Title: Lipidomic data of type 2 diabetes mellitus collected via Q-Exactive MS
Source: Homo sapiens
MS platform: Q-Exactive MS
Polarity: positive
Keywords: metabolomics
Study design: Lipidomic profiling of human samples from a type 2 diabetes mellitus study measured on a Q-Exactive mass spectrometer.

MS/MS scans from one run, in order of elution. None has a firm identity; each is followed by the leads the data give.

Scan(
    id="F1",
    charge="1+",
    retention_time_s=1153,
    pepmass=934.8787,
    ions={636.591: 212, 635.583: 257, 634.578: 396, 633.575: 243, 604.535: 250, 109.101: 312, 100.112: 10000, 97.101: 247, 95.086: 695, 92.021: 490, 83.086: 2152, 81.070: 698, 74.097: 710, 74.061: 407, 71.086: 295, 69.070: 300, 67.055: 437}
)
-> Ion formula probably C59H116NO6+. Likely class: Glycerolipids.
Fragment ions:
  95.086 = C7H11+
  83.086 = C6H11+
  81.070 = C6H9+
  67.055 = C5H7+

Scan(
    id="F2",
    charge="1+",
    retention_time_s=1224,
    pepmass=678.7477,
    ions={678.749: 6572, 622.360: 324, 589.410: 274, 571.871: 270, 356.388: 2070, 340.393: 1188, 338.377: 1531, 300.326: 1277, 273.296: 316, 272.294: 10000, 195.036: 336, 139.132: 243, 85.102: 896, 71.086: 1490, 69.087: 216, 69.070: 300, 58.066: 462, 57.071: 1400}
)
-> Low-mass fragments fit 85.102 C6H13+, 71.086 C5H11+.

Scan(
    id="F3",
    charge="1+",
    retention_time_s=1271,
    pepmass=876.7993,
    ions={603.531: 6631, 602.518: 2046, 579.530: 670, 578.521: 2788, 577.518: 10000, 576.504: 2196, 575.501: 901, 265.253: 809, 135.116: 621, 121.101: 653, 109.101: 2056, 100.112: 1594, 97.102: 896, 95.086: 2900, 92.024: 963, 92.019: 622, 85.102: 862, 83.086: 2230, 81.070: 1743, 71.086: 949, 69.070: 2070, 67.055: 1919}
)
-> Ion formula C55H106NO6+; adduct and structure open.
